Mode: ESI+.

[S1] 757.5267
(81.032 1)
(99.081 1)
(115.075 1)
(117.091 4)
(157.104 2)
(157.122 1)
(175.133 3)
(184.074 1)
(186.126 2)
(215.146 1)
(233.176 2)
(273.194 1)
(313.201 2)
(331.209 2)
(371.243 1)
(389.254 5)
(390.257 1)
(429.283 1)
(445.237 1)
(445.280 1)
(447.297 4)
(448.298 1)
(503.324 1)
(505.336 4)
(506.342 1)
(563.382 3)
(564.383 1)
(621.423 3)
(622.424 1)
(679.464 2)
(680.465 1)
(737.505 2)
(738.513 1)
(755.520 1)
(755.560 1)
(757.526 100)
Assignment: Tentative composition C42H75N2NaO6P+. This ion alone may not settle the call. (p = 0.82). Eluted at 9.4 min.
Peaks:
- 81.032 C3H6NaO+
- 99.081 C6H11O+
- 115.075 C6H11O2+
- 117.091 C6H13O2+
- 157.122 C9H17O2+
- 175.133 C9H19O3+
- 186.126 C11H17NNa+
- 273.194 C15H26N2NaO+
- 389.254 C17H39N2NaO4P+
- 445.280 C20H43N2NaO5P+
- 505.336 C23H51N2NaO6P+
- 757.526 C42H75N2NaO6P+ (precursor)

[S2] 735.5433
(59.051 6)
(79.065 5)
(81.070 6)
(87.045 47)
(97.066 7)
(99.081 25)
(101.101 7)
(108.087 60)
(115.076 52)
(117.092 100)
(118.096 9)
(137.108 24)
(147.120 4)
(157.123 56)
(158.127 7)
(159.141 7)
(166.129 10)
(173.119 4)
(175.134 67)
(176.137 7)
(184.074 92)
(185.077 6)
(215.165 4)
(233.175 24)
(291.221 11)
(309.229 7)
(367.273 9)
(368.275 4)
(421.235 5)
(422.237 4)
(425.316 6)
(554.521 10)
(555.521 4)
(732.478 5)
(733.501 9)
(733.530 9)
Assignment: Tentative composition C42H76N2O6P+. This scan alone may not settle the call. (p = 0.85). Eluted at 9.4 min.
Peaks:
- 81.070 C6H9+
- 87.045 C4H7O2+
- 97.066 C6H9O+
- 99.081 C6H11O+
- 115.076 C6H11O2+
- 117.092 C6H13O2+
- 157.123 C9H17O2+
- 175.134 C9H19O3+
- 184.074 C5H15NO4P+
- 215.165 C12H23O3+

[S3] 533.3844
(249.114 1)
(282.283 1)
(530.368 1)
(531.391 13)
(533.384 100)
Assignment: Tentative composition C30H54NaO6+. This ion alone may not settle the call. Eluted at 9.5 min.

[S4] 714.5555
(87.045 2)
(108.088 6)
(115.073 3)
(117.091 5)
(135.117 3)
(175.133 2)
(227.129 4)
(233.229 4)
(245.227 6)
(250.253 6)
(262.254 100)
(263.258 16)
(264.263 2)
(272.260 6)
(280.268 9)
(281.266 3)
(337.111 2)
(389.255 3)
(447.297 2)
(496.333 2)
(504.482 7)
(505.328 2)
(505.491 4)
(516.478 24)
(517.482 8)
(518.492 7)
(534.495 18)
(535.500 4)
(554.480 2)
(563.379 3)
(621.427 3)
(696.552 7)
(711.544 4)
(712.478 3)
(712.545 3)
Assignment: Tentatively the lipid HexCer 34:2;O3 (C40H75NO9, [M+H]+). (p = 0.51). Eluted at 9.5 min.
Peaks:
- 117.091 C6H13O2+
- 245.227 C18H29+
- 250.253 C17H32N+
- 262.254 C18H32N+
- 272.260 C16H34NO2+
- 504.482 C33H62NO2+
- 516.478 C34H62NO2+
- 518.492 C34H64NO2+

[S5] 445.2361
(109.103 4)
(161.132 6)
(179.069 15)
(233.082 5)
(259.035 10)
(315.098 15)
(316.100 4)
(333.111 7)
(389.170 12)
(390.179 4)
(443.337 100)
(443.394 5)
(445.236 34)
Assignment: Tentative composition C20H39NaO7P+. Eluted at 9.6 min.

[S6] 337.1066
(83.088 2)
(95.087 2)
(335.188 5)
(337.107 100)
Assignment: Tentative composition C18H18NaO5+. Eluted at 9.6 min.

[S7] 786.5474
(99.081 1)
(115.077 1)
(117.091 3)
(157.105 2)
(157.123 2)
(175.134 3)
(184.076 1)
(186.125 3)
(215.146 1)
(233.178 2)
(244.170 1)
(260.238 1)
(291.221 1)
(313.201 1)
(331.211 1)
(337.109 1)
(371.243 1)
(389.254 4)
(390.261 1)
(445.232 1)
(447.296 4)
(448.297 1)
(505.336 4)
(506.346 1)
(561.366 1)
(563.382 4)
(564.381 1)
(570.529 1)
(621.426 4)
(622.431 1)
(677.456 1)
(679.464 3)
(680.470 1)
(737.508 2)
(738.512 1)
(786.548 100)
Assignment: Likely the lipid PC O-36:6 (C44H78NO7P, [M+Na]+). This ion alone may not settle the call. (p = 0.73). Eluted at 9.6 min.
Peaks:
- 99.081 C6H11O+
- 115.077 C6H11O2+
- 117.091 C6H13O2+
- 157.123 C9H17O2+
- 175.134 C9H19O3+
- 184.076 C12H10NO+
- 186.125 C11H17NNa+
- 260.238 C18H30N+
- 390.261 C21H37NNaO4+
- 445.232 C20H39NaO7P+
- 786.548 C44H78NNaO7P+ (precursor)

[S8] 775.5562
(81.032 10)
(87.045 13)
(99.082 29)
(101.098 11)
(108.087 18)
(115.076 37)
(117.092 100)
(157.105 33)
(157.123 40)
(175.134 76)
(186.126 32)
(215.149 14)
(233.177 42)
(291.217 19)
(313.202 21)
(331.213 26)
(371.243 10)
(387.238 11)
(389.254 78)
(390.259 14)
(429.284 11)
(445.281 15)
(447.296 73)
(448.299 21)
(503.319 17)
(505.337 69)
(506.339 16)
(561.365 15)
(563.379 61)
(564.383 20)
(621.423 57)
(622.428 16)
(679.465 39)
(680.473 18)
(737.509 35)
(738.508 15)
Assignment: By mass alone: 99.082 C6H11O+, 87.045 C4H7O2+. No formula scored well. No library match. Eluted at 9.6 min.

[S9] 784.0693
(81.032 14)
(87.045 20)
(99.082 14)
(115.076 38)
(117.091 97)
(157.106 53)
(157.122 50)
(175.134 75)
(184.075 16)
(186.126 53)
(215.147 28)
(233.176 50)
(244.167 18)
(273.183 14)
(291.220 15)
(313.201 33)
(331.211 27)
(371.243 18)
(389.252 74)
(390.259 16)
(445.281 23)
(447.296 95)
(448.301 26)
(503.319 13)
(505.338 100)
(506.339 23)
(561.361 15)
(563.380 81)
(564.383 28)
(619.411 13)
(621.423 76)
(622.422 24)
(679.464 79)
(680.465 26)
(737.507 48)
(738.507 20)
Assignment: By mass alone: 99.082 C6H11O+, 87.045 C4H7O2+. No formula scored well. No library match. Eluted at 9.6 min.

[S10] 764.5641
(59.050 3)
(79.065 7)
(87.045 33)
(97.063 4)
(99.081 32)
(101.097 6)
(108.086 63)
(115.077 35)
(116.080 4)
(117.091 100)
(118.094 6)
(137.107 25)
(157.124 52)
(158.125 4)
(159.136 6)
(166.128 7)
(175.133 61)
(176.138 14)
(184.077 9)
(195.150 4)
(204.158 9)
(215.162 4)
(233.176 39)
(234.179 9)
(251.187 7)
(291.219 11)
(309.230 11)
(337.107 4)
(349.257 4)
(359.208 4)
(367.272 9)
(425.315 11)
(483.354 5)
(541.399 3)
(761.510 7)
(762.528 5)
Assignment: Tentative composition C44H79NO7P+. This scan alone may not settle the call. (p = 0.76). Eluted at 9.7 min.
Peaks:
- 87.045 C4H7O2+
- 99.081 C6H11O+
- 101.097 C6H13O+
- 115.077 C6H11O2+
- 117.091 C6H13O2+
- 157.124 C9H17O2+
- 175.133 C9H19O3+
- 184.077 C12H10NO+
- 233.176 C12H25O4+

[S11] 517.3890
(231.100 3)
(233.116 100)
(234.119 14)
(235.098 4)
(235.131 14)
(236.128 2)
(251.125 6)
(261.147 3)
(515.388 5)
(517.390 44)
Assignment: Likely formula C30H54O5 ([M+Na]+, ion C30H54NaO5+). (p = 0.88). Eluted at 9.7 min.
Peaks:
- 233.116 C12H18NaO3+
- 235.131 C12H20NaO3+
- 251.125 C12H20NaO4+

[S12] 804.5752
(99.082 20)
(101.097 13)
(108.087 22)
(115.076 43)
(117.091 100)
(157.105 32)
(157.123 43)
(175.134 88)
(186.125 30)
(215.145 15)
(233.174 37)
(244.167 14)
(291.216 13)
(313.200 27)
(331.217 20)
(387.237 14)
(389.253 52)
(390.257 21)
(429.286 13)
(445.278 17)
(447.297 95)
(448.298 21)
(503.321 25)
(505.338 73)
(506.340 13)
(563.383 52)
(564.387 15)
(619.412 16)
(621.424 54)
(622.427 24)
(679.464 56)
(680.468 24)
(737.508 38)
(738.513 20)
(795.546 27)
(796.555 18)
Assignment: By mass alone: 99.082 C6H11O+. No formula scored well. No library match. Eluted at 9.8 min.

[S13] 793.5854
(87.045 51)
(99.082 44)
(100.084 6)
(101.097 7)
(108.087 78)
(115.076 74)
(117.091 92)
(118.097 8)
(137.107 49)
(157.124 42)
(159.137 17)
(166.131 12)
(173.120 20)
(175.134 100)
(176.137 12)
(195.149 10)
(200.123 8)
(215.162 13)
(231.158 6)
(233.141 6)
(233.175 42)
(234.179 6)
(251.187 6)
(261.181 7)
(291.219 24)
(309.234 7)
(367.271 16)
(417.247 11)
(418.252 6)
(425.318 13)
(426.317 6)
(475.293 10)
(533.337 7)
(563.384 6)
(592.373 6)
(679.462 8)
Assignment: By mass alone: 157.124 C9H17O2+, 99.082 C6H11O+, 87.045 C4H7O2+. No formula scored well. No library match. Eluted at 9.9 min.

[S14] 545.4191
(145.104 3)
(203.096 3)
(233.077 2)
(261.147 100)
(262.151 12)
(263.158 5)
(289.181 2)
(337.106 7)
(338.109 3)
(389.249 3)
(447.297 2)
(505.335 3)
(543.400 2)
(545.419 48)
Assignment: Tentative composition C32H58NaO5+. This scan alone may not settle the call. (p = 0.77). Eluted at 9.9 min.
Peaks:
- 261.147 C14H22NaO3+
- 545.419 C32H58NaO5+ (precursor)

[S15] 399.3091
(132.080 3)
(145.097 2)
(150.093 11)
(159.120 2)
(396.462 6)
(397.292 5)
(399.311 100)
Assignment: By mass alone: 150.093 C9H12NO+, 145.097 C6H13N2O2+. No formula scored well. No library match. Eluted at 10.0 min.

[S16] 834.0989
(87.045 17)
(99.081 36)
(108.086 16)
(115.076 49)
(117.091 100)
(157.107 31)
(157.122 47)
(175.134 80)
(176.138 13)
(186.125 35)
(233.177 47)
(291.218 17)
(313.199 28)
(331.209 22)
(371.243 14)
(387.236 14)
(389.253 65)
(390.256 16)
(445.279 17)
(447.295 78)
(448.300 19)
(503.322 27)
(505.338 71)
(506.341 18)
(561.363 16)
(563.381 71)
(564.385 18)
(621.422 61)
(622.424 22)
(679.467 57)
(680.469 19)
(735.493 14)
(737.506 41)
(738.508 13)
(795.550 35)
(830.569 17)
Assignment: By mass alone: 87.045 C4H7O2+. No formula scored well. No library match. Eluted at 10.0 min.

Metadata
Species: Homo sapiens
Acquired on: maXis
Preparation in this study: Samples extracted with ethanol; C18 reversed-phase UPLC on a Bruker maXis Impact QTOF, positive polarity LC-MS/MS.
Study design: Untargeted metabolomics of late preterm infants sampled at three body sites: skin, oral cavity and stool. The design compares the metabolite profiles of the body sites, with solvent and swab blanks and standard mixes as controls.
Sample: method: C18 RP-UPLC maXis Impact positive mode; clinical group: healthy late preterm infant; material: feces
